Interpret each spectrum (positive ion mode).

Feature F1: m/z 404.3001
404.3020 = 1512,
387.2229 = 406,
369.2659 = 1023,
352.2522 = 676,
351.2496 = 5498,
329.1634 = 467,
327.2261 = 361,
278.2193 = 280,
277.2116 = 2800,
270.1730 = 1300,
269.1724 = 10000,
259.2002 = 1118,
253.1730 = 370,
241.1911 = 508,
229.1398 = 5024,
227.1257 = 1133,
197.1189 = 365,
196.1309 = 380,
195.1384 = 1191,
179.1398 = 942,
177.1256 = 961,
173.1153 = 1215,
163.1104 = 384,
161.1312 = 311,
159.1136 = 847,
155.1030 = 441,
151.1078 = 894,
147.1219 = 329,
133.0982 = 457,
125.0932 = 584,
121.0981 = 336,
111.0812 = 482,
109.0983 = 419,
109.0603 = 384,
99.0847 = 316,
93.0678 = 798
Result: Best ion formula, uncertain: C21H42NO6+. The call may need more than this one scan. Some main peaks are unassigned, so the spectrum may be mixed. Elutes at 3.1 min.

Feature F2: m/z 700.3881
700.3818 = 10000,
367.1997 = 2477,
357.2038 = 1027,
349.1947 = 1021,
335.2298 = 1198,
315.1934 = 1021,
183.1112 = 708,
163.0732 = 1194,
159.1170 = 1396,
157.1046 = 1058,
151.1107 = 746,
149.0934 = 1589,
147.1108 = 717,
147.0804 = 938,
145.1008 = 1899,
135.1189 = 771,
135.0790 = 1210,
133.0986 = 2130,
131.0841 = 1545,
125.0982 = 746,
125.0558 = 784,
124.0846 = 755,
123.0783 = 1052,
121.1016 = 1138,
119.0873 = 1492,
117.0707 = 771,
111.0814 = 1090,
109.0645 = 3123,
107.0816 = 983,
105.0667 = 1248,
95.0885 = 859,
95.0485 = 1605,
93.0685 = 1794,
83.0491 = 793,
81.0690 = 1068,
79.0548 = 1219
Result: By mass alone: 147.1108 C6H15N2O2+, 79.0548 C6H7+. Elutes at 3.1 min.

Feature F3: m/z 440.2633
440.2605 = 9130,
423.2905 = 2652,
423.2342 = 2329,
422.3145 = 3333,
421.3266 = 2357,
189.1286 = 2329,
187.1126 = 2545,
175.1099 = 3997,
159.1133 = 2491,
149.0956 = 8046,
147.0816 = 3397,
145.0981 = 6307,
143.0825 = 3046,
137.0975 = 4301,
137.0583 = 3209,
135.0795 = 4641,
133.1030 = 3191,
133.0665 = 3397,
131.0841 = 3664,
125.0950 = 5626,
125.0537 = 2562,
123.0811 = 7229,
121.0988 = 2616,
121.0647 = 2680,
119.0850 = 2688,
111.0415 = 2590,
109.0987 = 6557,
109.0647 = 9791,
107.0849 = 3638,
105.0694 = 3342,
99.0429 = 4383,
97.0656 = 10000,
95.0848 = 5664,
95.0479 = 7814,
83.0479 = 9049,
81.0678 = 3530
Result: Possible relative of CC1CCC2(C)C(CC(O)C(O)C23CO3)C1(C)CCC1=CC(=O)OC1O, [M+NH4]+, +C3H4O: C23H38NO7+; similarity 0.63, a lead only. Ranked ion formulas (unconfirmed): C21H39NNaO7+ 0.11. Mass differences fit NH3 to 423.2342. By mass alone: 137.0975 C9H13O+. Elutes at 3.2 min.

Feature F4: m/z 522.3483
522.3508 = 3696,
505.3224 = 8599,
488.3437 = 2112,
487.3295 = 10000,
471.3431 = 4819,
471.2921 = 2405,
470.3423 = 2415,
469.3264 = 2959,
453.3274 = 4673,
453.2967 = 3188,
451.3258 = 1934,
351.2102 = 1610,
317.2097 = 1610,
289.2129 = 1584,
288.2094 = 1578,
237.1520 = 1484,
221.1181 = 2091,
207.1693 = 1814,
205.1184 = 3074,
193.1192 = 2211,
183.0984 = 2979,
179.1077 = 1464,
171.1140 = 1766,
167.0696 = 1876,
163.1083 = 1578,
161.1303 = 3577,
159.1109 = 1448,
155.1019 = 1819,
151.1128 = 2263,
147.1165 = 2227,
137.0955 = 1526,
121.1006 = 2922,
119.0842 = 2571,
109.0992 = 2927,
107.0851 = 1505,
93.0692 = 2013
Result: Mass differences fit NH3 to 505.3224. Elutes at 3.2 min.

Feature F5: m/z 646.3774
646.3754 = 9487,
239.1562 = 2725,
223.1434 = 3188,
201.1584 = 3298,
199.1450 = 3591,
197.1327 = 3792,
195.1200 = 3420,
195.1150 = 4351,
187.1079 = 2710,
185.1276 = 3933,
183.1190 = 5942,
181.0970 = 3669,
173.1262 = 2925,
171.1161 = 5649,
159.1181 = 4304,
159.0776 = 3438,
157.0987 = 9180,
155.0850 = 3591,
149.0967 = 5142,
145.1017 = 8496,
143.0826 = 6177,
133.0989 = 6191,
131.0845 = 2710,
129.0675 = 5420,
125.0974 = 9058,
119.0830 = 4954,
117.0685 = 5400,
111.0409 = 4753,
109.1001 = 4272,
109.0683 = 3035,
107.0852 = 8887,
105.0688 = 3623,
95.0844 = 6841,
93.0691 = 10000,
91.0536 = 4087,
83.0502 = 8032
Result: Ranked ion formulas (unconfirmed): C30H57NNaO12+ 0.12. By mass alone: 125.0974 C8H13O+. Elutes at 3.2 min.

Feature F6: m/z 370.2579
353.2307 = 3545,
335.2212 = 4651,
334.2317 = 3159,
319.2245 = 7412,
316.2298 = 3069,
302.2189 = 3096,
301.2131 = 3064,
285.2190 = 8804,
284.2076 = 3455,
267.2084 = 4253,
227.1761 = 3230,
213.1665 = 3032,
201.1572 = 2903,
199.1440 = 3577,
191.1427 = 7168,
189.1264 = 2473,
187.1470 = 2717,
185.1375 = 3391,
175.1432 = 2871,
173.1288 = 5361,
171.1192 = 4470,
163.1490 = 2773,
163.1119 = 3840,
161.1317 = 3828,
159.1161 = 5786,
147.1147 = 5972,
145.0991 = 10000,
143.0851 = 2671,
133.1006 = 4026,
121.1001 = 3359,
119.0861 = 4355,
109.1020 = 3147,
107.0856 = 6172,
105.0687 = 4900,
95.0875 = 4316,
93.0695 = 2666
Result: Mass differences fit NH3 to 353.2307, H2O + NH3 to 335.2212. By mass alone: 163.1490 C12H19+, 109.1020 C8H13+. Elutes at 3.3 min.

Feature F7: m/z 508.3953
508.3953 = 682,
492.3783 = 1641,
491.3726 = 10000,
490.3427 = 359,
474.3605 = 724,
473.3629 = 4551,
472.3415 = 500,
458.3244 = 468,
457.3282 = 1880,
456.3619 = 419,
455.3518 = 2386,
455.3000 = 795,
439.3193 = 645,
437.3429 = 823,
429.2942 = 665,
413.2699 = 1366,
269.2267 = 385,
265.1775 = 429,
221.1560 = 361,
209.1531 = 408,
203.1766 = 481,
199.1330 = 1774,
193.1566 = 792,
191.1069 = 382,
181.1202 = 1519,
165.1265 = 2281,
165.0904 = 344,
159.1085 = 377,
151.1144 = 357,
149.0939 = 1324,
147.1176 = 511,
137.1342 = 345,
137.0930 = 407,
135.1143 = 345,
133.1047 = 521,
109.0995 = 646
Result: Best ion formula, uncertain: C30H54NO5+. A better scan would help confirm this. Elutes at 3.3 min.
Peak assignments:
508.3953 = precursor
491.3726 = C30H51O5+
474.3605 = C29H48NO4+
473.3629 = C30H49O4+
455.3518 = C30H47O3+
437.3429 = C30H45O2+
265.1775 = C16H25O3+
209.1531 = C13H21O2+
203.1766 = C15H23+
199.1330 = C11H19O3+
193.1566 = C13H21O+
181.1202 = C11H17O2+
165.1265 = C11H17O+
149.0939 = C10H13O+
147.1176 = C11H15+
109.0995 = C8H13+

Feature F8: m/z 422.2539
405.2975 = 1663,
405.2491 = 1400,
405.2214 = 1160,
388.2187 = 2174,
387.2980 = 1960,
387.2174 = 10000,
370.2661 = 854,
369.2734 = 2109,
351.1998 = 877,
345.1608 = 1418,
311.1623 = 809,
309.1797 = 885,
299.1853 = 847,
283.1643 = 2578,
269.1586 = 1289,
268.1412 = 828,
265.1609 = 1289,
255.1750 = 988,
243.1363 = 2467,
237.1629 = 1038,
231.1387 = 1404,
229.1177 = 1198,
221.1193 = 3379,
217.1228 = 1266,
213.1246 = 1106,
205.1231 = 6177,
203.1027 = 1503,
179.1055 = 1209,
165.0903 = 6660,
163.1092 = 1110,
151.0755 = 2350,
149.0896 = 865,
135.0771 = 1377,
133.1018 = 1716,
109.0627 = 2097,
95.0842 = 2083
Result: Mass differences fit H2O + NH3 to 387.2174. Elutes at 3.4 min.

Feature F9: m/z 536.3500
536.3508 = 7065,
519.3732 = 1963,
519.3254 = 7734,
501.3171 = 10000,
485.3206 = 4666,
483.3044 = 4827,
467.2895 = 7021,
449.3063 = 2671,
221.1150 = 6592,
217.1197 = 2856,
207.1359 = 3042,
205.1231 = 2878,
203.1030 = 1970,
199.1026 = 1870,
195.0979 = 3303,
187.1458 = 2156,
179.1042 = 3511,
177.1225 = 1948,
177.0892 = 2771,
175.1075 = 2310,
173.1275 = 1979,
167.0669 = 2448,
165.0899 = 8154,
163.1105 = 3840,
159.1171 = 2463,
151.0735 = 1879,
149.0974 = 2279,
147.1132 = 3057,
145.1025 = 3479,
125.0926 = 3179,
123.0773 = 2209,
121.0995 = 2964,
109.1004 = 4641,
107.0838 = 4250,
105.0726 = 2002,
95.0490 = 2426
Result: Ranked ion formulas (unconfirmed): C25H50N3O9+ 0.11. Mass differences fit NH3 to 519.3254. Elutes at 3.6 min.

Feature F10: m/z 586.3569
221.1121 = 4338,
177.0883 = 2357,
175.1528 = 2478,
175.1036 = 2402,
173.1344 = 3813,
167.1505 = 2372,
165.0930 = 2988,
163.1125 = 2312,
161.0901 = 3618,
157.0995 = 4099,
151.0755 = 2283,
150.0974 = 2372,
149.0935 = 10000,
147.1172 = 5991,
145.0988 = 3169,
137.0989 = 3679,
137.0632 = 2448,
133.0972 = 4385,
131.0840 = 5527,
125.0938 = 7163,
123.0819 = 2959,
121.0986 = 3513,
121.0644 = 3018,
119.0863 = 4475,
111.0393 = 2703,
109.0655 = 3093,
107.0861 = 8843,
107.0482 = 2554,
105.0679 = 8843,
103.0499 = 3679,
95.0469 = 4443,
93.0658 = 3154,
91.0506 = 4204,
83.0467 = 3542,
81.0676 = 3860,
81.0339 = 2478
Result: Ion formula C30H52NO10+; adduct and structure open. A better scan would help confirm this. Some main peaks are unassigned, so the spectrum may be mixed. Elutes at 3.6 min.

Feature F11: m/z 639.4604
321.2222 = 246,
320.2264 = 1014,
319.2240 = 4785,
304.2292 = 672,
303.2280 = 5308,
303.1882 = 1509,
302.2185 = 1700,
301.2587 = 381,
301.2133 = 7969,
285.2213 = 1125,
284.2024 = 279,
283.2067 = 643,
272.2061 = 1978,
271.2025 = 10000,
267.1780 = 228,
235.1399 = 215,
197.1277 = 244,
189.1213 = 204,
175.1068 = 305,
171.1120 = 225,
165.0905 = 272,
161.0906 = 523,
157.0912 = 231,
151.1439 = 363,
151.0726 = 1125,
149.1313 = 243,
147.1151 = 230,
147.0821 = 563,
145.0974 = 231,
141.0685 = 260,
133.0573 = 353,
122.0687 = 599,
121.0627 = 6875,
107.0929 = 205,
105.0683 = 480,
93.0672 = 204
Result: Best ion formula, uncertain: C40H63O6+. Elutes at 3.6 min.
Peak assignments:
319.2240 = C20H31O3+
303.2280 = C20H31O2+
301.2133 = C20H29O2+
285.2213 = C20H29O+
283.2067 = C20H27O+
271.2025 = C19H27O+
121.0627 = C8H9O+
105.0683 = C8H9+

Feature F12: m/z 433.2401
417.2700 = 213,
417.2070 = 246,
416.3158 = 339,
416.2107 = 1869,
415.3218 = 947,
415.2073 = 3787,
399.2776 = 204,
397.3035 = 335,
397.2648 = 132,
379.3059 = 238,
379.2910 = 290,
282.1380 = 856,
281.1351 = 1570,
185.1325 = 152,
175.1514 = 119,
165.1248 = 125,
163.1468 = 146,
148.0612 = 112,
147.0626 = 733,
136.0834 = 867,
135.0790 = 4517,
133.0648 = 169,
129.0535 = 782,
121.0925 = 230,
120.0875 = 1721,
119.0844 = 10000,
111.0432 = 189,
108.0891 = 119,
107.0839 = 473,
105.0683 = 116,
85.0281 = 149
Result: No annotation. Elutes at 3.6 min.

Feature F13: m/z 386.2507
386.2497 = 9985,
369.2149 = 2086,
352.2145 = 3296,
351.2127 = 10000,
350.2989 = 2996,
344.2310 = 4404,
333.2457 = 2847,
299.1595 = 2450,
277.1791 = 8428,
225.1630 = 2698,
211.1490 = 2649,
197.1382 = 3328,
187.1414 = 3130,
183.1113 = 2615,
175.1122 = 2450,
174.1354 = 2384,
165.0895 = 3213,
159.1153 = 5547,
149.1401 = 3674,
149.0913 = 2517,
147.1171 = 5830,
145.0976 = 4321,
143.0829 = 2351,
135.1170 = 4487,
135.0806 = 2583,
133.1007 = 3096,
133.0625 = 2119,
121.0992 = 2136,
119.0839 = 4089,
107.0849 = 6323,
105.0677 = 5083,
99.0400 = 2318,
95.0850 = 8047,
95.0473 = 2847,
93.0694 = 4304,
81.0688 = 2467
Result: Ion formula C20H36NO6+; adduct and structure open. A better scan would help confirm this. Elutes at 3.7 min.
Peak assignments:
386.2497 = precursor
351.2127 = C20H31O5+
277.1791 = C17H25O3+
225.1630 = C17H21+
211.1490 = C16H19+
175.1122 = C12H15O+
165.0895 = C10H13O2+
159.1153 = C12H15+
147.1171 = C11H15+
135.1170 = C10H15+
135.0806 = C9H11O+
119.0839 = C9H11+
107.0849 = C8H11+
95.0850 = C7H11+
95.0473 = C6H7O+
93.0694 = C7H9+
81.0688 = C6H9+

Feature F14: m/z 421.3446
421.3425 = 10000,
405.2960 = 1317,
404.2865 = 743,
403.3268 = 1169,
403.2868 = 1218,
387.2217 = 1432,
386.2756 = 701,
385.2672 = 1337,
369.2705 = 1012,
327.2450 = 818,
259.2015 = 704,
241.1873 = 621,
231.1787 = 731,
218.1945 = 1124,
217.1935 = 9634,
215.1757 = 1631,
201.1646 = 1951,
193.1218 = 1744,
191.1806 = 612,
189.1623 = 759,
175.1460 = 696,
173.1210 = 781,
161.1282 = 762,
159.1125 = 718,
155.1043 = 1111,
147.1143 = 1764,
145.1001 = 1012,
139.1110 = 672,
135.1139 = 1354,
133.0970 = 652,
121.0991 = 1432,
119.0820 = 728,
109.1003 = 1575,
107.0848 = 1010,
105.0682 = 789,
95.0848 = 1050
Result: Ranked ion formulas (unconfirmed): C25H45N2O3+ 0.12. Elutes at 3.7 min.

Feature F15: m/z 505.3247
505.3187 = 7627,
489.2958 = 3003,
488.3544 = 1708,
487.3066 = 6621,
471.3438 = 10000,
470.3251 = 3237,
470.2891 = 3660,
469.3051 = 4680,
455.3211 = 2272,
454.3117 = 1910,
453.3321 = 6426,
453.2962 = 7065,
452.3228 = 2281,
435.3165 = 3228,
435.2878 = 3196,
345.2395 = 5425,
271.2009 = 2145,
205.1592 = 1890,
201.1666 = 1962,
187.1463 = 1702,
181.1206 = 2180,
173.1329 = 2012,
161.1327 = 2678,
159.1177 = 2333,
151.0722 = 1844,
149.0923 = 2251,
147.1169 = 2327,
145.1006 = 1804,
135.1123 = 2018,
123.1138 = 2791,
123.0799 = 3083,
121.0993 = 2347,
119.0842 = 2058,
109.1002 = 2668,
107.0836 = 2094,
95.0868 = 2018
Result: Mass differences fit H2O + NH3 to 470.2891, 2 H2O to 469.3051. By mass alone: 95.0868 C7H11+. Elutes at 3.7 min.

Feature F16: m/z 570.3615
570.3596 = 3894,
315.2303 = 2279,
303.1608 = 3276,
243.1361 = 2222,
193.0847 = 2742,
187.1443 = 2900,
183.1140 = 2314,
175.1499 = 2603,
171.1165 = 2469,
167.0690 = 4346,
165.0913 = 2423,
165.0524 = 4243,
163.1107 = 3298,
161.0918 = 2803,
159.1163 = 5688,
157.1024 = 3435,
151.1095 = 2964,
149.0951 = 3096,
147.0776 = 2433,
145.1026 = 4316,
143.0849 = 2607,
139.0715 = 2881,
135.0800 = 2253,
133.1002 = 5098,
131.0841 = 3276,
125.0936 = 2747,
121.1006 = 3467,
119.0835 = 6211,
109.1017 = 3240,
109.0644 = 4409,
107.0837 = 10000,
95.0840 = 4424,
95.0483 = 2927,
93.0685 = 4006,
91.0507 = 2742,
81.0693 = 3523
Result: Ranked ion formulas (unconfirmed): C30H52NO9+ 0.24. By mass alone: 109.1017 C8H13+. Elutes at 3.8 min.

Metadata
Sample origin: Euphorbia milii
Mass spectrometer: Maxis II q-TOF
Preparation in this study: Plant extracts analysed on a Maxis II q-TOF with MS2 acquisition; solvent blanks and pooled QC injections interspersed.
Dataset: Various plant parts
